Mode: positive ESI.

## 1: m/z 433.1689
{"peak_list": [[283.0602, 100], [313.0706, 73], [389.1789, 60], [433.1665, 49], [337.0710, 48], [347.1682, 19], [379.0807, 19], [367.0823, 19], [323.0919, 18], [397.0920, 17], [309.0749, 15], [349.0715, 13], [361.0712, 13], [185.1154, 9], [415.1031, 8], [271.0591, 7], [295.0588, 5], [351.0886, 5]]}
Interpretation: Ion formula probably C17H30NaO11+. Some main peaks are unassigned, so the spectrum may be mixed. Eluted at 157 s.

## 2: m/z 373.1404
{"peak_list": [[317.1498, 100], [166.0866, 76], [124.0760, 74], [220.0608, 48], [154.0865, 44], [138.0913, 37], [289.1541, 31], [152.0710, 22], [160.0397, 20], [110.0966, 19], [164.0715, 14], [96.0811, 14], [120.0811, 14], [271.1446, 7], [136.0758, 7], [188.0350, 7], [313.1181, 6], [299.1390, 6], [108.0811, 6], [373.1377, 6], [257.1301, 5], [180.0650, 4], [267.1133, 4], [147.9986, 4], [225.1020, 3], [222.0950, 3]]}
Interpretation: Reads as metal adduct ion. Eluted at 157 s.

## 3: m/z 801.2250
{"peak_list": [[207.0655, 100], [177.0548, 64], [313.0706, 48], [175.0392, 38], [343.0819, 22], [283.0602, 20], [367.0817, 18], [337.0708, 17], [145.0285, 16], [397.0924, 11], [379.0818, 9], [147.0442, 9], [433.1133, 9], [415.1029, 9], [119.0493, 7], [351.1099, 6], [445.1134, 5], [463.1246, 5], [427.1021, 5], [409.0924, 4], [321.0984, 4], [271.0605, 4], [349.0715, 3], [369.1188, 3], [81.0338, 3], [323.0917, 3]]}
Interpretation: [M+H]+ of C38H40O19; a weak lead is 6'''-O-Sinapoylsaponarin, COc1cc(C=CC(=O)OCC2OC(Oc3cc4oc(-c5ccc(O)cc5)cc(=O)c4c(O)c3C3OC(CO)C(O)C(O)C3O)C(O)C(O)C2O)cc(OC)c1O or something close to it. Likely class: Flavonoids. Eluted at 157 s.
Chance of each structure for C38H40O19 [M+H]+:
  0.15 6'''-O-Sinapoylsaponarin, COc1cc(C=CC(=O)OCC2OC(Oc3cc4oc(-c5ccc(O)cc5)cc(=O)c4c(O)c3C3OC(CO)C(O)C(O)C3O)C(O)C(O)C2O)cc(OC)c1O
  0.09 2''-O-(6-sinapoylglucosyl)isovitexin, COc1cc(C=CC(=O)OCC2OC(OC3C(c4c(O)cc5oc(-c6ccc(O)cc6)cc(=O)c5c4O)OC(CO)C(O)C3O)C(O)C(O)C2O)cc(OC)c1O
  0.76 none of these
Peak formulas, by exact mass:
  463.1246 = C22H23O11+
  445.1134 = C22H21O10+
  433.1133 = C21H21O10+
  427.1021 = C22H19O9+
  415.1029 = C21H19O9+
  409.0924 = C22H17O8+
  397.0924 = C21H17O8+
  379.0818 = C21H15O7+
  367.0817 = C20H15O7+
  343.0819 = C18H15O7+
  337.0708 = C19H13O6+
  313.0706 = C17H13O6+
  283.0602 = C16H11O5+
  207.0655 = C11H11O4+
  177.0548 = C10H9O3+
  175.0392 = C10H7O3+
  147.0442 = C9H7O2+
  145.0285 = C9H5O2+
  119.0493 = C8H7O+

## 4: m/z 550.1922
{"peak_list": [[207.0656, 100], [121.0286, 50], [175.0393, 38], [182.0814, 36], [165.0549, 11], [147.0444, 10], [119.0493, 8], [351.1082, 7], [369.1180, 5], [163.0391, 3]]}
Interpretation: C26H32NO12+; most likely C26H31NO12 as [M+H]+. No structure assigned. Eluted at 157 s.
Peak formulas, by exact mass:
  369.1180 = C17H21O9+
  351.1082 = C17H19O8+
  207.0656 = C11H11O4+
  182.0814 = C9H12NO3+
  175.0393 = C10H7O3+
  165.0549 = C9H9O3+
  147.0444 = C9H7O2+
  121.0286 = C7H5O2+
  119.0493 = C8H7O+

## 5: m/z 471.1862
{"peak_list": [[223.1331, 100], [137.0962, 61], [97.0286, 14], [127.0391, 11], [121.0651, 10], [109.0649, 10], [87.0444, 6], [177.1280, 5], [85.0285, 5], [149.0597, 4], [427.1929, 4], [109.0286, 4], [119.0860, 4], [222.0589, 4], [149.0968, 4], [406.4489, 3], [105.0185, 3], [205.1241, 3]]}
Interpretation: Ion formula probably C22H31O11+. Eluted at 158 s.
Peak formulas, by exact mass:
  223.1331 = C13H19O3+
  177.1280 = C12H17O+
  149.0597 = C9H9O2+
  137.0962 = C9H13O+
  127.0391 = C6H7O3+
  121.0651 = C8H9O+
  109.0649 = C7H9O+
  109.0286 = C6H5O2+
  97.0286 = C5H5O2+
  87.0444 = C4H7O2+
  85.0285 = C4H5O2+

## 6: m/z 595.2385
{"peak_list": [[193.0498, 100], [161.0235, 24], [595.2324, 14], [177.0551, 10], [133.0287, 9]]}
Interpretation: Ion formula probably C29H39O13+. Eluted at 159 s.
Peak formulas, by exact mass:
  595.2324 = C29H39O13+ precursor
  193.0498 = C10H9O4+
  177.0551 = C10H9O3+
  161.0235 = C9H5O3+
  133.0287 = C8H5O2+

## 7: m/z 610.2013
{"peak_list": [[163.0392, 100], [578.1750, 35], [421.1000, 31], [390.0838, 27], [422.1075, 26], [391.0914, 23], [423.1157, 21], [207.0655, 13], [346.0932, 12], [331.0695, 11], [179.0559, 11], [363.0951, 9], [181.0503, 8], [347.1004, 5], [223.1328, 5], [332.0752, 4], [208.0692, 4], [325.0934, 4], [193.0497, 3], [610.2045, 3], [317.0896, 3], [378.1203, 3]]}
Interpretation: Losses from the precursor: CH4O to 578.1750. Formula candidates: C28H33N3NaO11+, score 0.11. Eluted at 161 s.

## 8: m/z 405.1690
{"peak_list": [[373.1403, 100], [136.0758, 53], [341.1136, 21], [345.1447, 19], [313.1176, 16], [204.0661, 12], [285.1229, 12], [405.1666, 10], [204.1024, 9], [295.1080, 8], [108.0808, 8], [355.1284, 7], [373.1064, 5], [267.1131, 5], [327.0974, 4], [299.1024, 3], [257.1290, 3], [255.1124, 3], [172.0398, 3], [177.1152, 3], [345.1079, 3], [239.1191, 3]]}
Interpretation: By mass alone: 136.0758 C8H10NO+, 108.0808 C7H10N+. Often a marker: 136.0758 (tyrosine immonium); isomers are possible. Eluted at 162 s.

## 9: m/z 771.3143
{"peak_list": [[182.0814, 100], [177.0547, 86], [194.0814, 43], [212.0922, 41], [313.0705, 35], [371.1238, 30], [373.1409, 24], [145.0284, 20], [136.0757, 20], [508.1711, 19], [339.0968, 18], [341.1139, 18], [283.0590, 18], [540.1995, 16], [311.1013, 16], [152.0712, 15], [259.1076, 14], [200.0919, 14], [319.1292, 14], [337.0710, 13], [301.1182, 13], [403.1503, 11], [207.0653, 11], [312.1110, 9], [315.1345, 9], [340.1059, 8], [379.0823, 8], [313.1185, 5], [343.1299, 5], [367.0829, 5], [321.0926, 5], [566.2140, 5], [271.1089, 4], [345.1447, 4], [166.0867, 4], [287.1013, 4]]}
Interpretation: By mass alone: 152.0712 C8H10NO2+, 136.0757 C8H10NO+. Often a marker: 136.0757 (tyrosine immonium); isomers are possible. Eluted at 164 s.

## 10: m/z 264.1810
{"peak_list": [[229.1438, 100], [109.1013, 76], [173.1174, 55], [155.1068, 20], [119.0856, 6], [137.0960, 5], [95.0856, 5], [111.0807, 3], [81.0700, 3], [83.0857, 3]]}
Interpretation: Tentatively the lipid MG 9:1;O (C12H22O5, [M+NH4]+). Eluted at 164 s.
Peak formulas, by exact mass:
  229.1438 = C12H21O4+ (loss of H2O + NH3)
  173.1174 = C9H17O3+ (loss of C3H9NO2)
  155.1068 = C9H15O2+
  137.0960 = C9H13O+
  119.0856 = C9H11+
  109.1013 = C8H13+
  95.0856 = C7H11+

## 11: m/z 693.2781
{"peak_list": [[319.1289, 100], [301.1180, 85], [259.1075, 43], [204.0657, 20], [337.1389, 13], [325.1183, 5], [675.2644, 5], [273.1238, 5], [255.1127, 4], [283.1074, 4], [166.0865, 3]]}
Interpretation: C35H41N4O11+; most likely C35H40N4O11 as [M+H]+. No structure assigned. Eluted at 166 s.
Peak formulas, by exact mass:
  675.2644 = C35H39N4O10+ (loss of H2O)
  337.1389 = C16H21N2O6+
  325.1183 = C18H17N2O4+
  319.1289 = C16H19N2O5+
  301.1180 = C16H17N2O4+
  273.1238 = C15H17N2O3+
  259.1075 = C14H15N2O3+
  255.1127 = C15H15N2O2+
  204.0657 = C11H10NO3+

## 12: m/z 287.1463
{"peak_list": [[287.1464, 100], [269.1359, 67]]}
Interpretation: Ion formula probably C12H24NaO6+. A better scan would help confirm this. Eluted at 166 s.
Peak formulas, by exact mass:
  287.1464 = C12H24NaO6+ precursor
  269.1359 = C12H22NaO5+ (loss of H2O)

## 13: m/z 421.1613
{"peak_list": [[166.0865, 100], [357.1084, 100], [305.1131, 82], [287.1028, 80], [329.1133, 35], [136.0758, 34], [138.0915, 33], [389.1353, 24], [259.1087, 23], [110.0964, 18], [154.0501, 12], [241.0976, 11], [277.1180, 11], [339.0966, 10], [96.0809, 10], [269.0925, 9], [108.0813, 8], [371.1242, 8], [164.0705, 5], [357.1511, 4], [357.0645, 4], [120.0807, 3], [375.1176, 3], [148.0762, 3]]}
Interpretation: C20H25N2O8+; most likely C20H24N2O8 as [M+H]+. No structure assigned. Eluted at 168 s.
Peak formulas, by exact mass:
  389.1353 = C19H21N2O7+ (loss of CH4O)
  371.1242 = C19H19N2O6+ (loss of CH6O2)
  357.1084 = C18H17N2O6+ (loss of C2H8O2)
  339.0966 = C18H15N2O5+ (loss of C2H10O3)
  329.1133 = C17H17N2O5+ (loss of C3H8O3)
  305.1131 = C15H17N2O5+
  287.1028 = C15H15N2O4+
  277.1180 = C14H17N2O4+
  269.0925 = C15H13N2O3+
  259.1087 = C14H15N2O3+
  241.0976 = C14H13N2O2+
  166.0865 = C9H12NO2+
  164.0705 = C9H10NO2+
  154.0501 = C7H8NO3+
  138.0915 = C8H12NO+
  136.0758 = C8H10NO+
  110.0964 = C7H12N+
  108.0813 = C7H10N+
  96.0809 = C6H10N+

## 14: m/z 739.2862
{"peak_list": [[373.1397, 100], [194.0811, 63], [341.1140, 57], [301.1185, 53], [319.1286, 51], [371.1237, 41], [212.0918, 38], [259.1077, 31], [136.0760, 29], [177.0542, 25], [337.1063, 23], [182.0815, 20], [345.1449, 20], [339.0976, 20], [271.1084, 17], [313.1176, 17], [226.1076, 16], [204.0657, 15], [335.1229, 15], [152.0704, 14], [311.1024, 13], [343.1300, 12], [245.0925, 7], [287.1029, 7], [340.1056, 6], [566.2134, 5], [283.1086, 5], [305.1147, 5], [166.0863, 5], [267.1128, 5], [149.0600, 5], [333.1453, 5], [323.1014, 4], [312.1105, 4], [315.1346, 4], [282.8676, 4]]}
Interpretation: By mass alone: 136.0760 C8H10NO+. Often a marker: 136.0760 (tyrosine immonium); isomers are possible. Formula candidates: C41H43N2O11+, score 0.12. Eluted at 170 s.

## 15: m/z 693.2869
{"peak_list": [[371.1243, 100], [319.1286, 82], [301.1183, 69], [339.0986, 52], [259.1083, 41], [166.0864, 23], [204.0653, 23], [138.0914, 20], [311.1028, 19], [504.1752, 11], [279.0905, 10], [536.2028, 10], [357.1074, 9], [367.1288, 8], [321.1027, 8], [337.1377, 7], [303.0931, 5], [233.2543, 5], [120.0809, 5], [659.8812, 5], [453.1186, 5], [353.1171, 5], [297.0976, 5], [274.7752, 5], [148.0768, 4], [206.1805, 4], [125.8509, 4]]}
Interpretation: By mass alone: 138.0914 C8H12NO+, 120.0809 C8H10N+. Formula candidates: C33H45N2O14+, score 0.19. Eluted at 170 s.

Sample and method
Sample origin: Cucumis melo (melon)
MS platform: Q Exactive
Time: 5 days
Treatment: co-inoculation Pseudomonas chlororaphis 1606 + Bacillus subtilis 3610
Material: leaves
Project: bacterized leaves
